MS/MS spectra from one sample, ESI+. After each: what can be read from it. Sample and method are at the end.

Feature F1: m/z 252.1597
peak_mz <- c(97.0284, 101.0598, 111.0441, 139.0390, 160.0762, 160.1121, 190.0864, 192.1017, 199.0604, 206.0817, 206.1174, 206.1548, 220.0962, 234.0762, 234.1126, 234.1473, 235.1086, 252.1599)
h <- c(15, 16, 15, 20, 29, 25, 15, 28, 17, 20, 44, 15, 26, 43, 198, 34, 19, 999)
Ion formula probably C14H22NO3+. RT = 1.3 min

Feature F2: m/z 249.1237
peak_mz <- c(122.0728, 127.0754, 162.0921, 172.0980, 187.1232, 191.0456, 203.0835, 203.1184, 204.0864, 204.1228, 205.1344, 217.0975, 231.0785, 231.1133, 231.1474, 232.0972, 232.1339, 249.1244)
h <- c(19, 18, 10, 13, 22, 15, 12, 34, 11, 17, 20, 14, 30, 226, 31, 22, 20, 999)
Ion formula probably C13H17N2O3+. RT = 1.3 min.
Peaks:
  127.0754 C7H11O2+
  162.0921 C10H12NO+ (C3H5NO2 lost)
  172.0980 C8H14NO3+ (C5H3N lost)
  187.1232 C12H15N2+ (CH2O3 lost)
  191.0456 C9H7N2O3+ (C4H10 lost)
  203.1184 C12H15N2O+ (CH2O2 lost)
  205.1344 C12H17N2O+ (CO2 lost)
  217.0975 C12H13N2O2+ (CH4O lost)
  231.1133 C13H15N2O2+ (H2O lost)
  232.0972 C13H14NO3+ (NH3 lost)
  249.1244 precursor

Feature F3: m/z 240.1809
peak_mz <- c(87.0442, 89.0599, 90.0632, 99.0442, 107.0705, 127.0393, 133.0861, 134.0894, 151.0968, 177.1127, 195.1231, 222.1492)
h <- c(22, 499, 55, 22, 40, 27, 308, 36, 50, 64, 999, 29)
[M+NH4]+ of C10H22O5, probably 3,6,9,12-Tetraoxatetradecan-1-ol, CCOCCOCCOCCOCCO. Likely class: Organooxygen compounds. RT = 1.3 min.
Ranked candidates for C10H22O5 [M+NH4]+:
  3,6,9,12-Tetraoxatetradecan-1-ol, CCOCCOCCOCCOCCO, p=72%
  none of these, p=28%
Peaks:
  89.0599 C4H9O2+
  107.0705 C4H11O3+ from *OCCOCCO
  151.0968 C6H15O4+ from *OCCOCCOCCO
  177.1127 C8H17O4+ (C2H9NO lost)
  195.1231 C8H19O5+ (C2H7N lost)

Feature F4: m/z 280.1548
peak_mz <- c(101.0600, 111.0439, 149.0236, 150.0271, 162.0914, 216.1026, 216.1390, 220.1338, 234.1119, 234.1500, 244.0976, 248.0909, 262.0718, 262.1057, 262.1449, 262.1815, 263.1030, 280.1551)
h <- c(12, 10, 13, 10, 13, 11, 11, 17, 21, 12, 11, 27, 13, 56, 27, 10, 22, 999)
Ion formula probably C15H22NO4+. RT = 1.3 min.
Peaks:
  101.0600 C5H9O2+
  111.0439 C6H7O2+
  149.0236 C8H5O3+
  162.0914 C10H12NO+
  216.1026 C13H14NO2+ (C2H8O2 lost)
  216.1390 C14H18NO+ (CH2O2 + H2O lost)
  220.1338 C13H18NO2+ (C2H4O2 lost)
  234.1119 C13H16NO3+ (C2H6O lost)
  234.1500 C14H20NO2+ (CH2O2 lost)
  262.1449 C15H20NO3+ (H2O lost)
  280.1551 precursor

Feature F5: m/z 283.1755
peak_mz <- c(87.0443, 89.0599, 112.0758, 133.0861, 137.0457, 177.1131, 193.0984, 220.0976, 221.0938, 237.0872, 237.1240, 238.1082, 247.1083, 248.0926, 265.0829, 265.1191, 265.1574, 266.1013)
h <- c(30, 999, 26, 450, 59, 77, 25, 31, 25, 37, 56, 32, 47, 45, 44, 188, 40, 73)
Small ions: 137.0457 C5H5N4O+, 133.0861 C6H13O3+, 89.0599 C4H9O2+. Candidate ion formulas, none certain: C12H27O7+ 0.20. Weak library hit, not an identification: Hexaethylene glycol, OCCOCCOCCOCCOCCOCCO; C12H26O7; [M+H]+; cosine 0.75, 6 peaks. RT = 1.4 min

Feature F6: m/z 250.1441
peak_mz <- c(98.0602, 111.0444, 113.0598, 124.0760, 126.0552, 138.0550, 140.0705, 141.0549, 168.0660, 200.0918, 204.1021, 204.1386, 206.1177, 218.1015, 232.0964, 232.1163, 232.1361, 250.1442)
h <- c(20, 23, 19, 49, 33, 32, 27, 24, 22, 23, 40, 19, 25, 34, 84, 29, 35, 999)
Composition C14H20NO3+; not identified further. RT = 1.4 min.
Peaks:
  98.0602 C5H8NO+
  111.0444 C6H7O2+
  113.0598 C6H9O2+
  124.0760 C7H10NO+
  126.0552 C6H8NO2+
  138.0550 C7H8NO2+
  140.0705 C7H10NO2+
  141.0549 C7H9O3+
  168.0660 C8H10NO3+ (C6H10 lost)
  204.1021 C12H14NO2+ (C2H6O lost)
  204.1386 C13H18NO+ (CH2O2 lost)
  206.1177 C12H16NO2+ (C2H4O lost)
  250.1442 precursor

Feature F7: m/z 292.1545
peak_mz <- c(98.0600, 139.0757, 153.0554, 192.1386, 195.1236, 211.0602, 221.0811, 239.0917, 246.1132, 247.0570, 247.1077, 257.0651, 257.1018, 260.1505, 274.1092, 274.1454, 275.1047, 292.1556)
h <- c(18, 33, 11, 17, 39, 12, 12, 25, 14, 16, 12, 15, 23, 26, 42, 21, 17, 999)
Composition C16H22NO4+; not identified further. A better scan would help confirm this. RT = 1.4 min.
Peaks:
  98.0600 C5H8NO+
  139.0757 C8H11O2+
  153.0554 C8H9O3+
  192.1386 C12H18NO+
  221.0811 C12H13O4+ (C4H9N lost)
  246.1132 C14H16NO3+ (C2H6O lost)
  292.1556 precursor

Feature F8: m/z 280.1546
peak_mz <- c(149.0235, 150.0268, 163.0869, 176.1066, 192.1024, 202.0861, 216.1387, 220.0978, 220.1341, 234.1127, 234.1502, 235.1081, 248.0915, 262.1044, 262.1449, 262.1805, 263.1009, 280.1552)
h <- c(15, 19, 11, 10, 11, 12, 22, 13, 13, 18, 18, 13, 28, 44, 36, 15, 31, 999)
Ion formula probably C15H22NO4+. RT = 1.5 min.
Peaks:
  149.0235 C8H5O3+
  176.1066 C11H14NO+
  192.1024 C11H14NO2+ (C4H8O2 lost)
  202.0861 C12H12NO2+ (C3H10O2 lost)
  216.1387 C14H18NO+ (CH2O2 + H2O lost)
  220.0978 C12H14NO3+ (C3H8O lost)
  220.1341 C13H18NO2+ (C2H4O2 lost)
  234.1127 C13H16NO3+ (C2H6O lost)
  262.1449 C15H20NO3+ (H2O lost)
  280.1552 precursor

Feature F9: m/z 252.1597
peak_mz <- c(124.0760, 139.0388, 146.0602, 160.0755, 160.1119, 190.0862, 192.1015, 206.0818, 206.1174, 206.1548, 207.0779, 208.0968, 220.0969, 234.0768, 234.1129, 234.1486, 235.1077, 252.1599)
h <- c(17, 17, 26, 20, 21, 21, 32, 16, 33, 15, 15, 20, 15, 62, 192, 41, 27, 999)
Ion formula probably C14H22NO3+. RT = 1.5 min

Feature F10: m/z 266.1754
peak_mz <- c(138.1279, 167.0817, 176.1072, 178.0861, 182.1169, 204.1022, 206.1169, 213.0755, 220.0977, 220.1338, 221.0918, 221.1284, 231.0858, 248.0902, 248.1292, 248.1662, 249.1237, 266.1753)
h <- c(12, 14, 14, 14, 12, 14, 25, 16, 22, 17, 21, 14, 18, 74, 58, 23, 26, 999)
Composition C15H24NO3+; not identified further. RT = 1.5 min

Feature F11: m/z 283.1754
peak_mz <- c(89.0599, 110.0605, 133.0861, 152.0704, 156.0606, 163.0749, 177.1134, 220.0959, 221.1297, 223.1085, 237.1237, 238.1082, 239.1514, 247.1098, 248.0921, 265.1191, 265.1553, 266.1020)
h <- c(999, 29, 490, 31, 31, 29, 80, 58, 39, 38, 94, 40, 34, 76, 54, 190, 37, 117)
Small ions: 133.0861 C6H13O3+, 89.0599 C4H9O2+. Candidate ion formulas, none certain: C12H27O7+ 0.12. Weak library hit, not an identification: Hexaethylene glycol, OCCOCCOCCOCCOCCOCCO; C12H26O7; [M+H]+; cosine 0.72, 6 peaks. RT = 1.6 min

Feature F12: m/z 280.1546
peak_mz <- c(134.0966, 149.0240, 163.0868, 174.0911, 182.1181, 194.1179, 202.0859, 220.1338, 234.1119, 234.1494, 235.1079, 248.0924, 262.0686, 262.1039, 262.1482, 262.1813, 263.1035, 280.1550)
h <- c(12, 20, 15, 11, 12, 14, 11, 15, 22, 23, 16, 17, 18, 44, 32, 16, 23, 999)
Ion formula probably C15H22NO4+. RT = 1.6 min.
Peaks:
  134.0966 C9H12N+
  149.0240 C8H5O3+
  174.0911 C11H12NO+
  182.1181 C10H16NO2+ (C5H6O2 lost)
  194.1179 C11H16NO2+ (C4H6O2 lost)
  202.0859 C12H12NO2+ (C3H10O2 lost)
  220.1338 C13H18NO2+ (C2H4O2 lost)
  234.1119 C13H16NO3+ (C2H6O lost)
  234.1494 C14H20NO2+ (CH2O2 lost)
  280.1550 precursor

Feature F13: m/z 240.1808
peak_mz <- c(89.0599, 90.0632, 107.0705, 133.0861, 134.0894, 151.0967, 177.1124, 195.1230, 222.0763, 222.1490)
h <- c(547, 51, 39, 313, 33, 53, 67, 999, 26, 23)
[M+NH4]+ of C10H22O5, probably 3,6,9,12-Tetraoxatetradecan-1-ol, CCOCCOCCOCCOCCO. RT = 1.6 min.
Ranked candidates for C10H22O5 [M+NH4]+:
  3,6,9,12-Tetraoxatetradecan-1-ol, CCOCCOCCOCCOCCO, p=73%
  none of these, p=27%
Peaks:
  89.0599 C4H9O2+
  151.0967 C6H15O4+ from *OCCOCCOCCO
  177.1124 C8H17O4+ (C2H9NO lost)
  195.1230 C8H19O5+ (C2H7N lost)

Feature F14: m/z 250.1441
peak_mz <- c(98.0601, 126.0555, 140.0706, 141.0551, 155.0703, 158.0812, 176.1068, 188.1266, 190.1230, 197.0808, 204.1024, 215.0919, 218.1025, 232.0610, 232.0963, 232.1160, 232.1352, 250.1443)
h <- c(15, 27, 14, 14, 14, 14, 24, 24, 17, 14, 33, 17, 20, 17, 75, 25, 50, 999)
Ion formula probably C14H20NO3+. RT = 1.6 min

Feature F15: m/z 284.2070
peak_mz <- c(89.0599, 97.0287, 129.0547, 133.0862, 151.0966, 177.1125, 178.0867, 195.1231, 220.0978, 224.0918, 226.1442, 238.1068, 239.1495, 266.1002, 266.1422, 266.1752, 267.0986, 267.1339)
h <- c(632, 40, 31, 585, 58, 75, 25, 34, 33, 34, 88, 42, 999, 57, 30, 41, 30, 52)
Tentatively 3,6,9,12,15-Pentaoxaheptadecan-1-ol, CCOCCOCCOCCOCCOCCO (C12H26O6, [M+NH4]+). Likely class: Organooxygen compounds. RT = 1.7 min.
Ranked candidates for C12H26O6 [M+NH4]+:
  3,6,9,12,15-Pentaoxaheptadecan-1-ol, CCOCCOCCOCCOCCOCCO, p=52%
  none of these, p=48%
Peaks:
  89.0599 C4H9O2+
  133.0862 C6H13O3+
  151.0966 C6H15O4+
  239.1495 C10H23O6+ (C2H7N lost)

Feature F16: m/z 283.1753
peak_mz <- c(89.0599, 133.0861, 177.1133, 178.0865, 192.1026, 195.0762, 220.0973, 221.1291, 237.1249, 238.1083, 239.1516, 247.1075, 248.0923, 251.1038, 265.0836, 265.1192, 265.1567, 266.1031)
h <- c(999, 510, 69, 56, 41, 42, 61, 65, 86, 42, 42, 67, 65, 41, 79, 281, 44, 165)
Small ions: 133.0861 C6H13O3+, 89.0599 C4H9O2+. Candidate ion formulas, none certain: C12H27O7+ 0.11. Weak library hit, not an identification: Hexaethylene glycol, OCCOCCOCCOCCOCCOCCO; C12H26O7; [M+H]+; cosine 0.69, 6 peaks. RT = 1.7 min

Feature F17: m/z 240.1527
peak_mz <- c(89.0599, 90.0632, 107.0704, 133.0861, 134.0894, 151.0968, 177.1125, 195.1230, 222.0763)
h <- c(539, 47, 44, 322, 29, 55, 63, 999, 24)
[M+H]+ of C10H22O6, probably pentaethylene glycol, OCCOCCOCCOCCOCCO. What was isolated is the M+1 isotope of that ion. RT = 1.7 min

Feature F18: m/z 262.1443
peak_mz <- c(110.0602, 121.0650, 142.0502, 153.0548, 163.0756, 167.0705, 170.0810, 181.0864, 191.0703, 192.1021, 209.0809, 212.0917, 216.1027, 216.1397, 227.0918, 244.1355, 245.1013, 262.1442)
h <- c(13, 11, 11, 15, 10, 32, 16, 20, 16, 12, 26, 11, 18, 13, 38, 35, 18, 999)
Ion formula probably C15H20NO3+. RT = 1.7 min.
Peaks:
  110.0602 C6H8NO+
  121.0650 C8H9O+
  142.0502 C6H8NO3+
  153.0548 C8H9O3+
  163.0756 C10H11O2+ (C5H9NO lost)
  167.0705 C9H11O3+ (C6H9N lost)
  170.0810 C8H12NO3+ (C7H8 lost)
  181.0864 C10H13O3+ (C5H7N lost)
  191.0703 C11H11O3+ (C4H9N lost)
  192.1021 C11H14NO2+ (C4H6O lost)
  216.1027 C13H14NO2+ (C2H6O lost)
  262.1442 precursor

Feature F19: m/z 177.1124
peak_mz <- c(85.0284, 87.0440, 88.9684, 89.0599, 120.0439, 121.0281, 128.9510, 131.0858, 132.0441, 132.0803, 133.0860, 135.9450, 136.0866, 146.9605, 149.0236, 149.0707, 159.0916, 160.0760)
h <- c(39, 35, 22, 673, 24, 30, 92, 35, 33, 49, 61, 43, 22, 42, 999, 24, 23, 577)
Composition C8H17O4+; not identified further. RT = 1.7 min

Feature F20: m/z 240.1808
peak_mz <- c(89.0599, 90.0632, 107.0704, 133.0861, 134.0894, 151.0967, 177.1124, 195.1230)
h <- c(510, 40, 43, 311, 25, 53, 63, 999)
[M+NH4]+ of C10H22O5, probably 3,6,9,12-Tetraoxatetradecan-1-ol, CCOCCOCCOCCOCCO. RT = 1.7 min.
Ranked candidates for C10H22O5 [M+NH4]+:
  3,6,9,12-Tetraoxatetradecan-1-ol, CCOCCOCCOCCOCCO, p=73%
  none of these, p=27%
Peaks:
  89.0599 C4H9O2+
  107.0704 C4H11O3+ from *OCCOCCO
  151.0967 C6H15O4+ from *OCCOCCOCCO
  177.1124 C8H17O4+ (C2H9NO lost)
  195.1230 C8H19O5+ (C2H7N lost)

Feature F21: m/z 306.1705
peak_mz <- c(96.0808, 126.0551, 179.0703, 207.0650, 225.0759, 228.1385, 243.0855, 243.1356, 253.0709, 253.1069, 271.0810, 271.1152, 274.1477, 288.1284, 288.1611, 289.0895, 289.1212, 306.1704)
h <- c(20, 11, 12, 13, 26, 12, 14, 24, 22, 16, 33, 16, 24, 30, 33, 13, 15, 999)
Composition C17H24NO4+; not identified further. RT = 1.7 min

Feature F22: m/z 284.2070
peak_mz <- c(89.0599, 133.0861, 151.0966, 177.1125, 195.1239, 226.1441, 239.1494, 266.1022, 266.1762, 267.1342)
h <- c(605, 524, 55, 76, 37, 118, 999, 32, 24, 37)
Tentatively 3,6,9,12,15-Pentaoxaheptadecan-1-ol, CCOCCOCCOCCOCCOCCO (C12H26O6, [M+NH4]+). RT = 1.8 min.
Ranked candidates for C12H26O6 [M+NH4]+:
  3,6,9,12,15-Pentaoxaheptadecan-1-ol, CCOCCOCCOCCOCCOCCO, p=54%
  none of these, p=46%
Peaks:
  89.0599 C4H9O2+
  133.0861 C6H13O3+
  151.0966 C6H15O4+
  239.1494 C10H23O6+ (C2H7N lost)

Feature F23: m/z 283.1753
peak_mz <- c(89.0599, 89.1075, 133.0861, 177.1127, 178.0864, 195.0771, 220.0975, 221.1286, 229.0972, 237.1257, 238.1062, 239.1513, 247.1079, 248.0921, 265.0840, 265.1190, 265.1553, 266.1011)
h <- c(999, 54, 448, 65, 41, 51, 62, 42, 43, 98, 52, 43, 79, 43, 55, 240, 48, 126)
Small ions: 133.0861 C6H13O3+, 89.1075 C4H13N2+, 89.0599 C4H9O2+. Candidate ion formulas, none certain: C12H27O7+ 0.23. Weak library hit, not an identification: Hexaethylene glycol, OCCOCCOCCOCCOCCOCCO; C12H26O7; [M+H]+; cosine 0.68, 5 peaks. RT = 1.8 min

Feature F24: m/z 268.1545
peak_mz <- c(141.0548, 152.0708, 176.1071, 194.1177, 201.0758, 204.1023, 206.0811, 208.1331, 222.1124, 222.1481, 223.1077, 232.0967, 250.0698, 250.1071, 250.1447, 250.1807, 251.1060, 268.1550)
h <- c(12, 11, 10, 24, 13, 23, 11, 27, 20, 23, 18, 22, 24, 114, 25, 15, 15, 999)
Composition C14H22NO4+; not identified further. RT = 1.8 min

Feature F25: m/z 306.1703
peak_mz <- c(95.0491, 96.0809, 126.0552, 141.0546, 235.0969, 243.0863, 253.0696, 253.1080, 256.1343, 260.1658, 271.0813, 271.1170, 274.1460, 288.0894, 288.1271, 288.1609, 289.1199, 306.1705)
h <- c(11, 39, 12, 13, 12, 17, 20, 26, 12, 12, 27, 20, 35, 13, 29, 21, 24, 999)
Ion C17H24NO4+, likely [M+H]+ of C17H23NO4; structure open. RT = 1.8 min

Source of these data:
Source given for the study: Ocean Environmental Samples
MS platform: Q Exactive
Method: Q Exactive LC-MS
Title: 220420 PlumesBlooms EnvMetabOrbi
Tags: Ocean
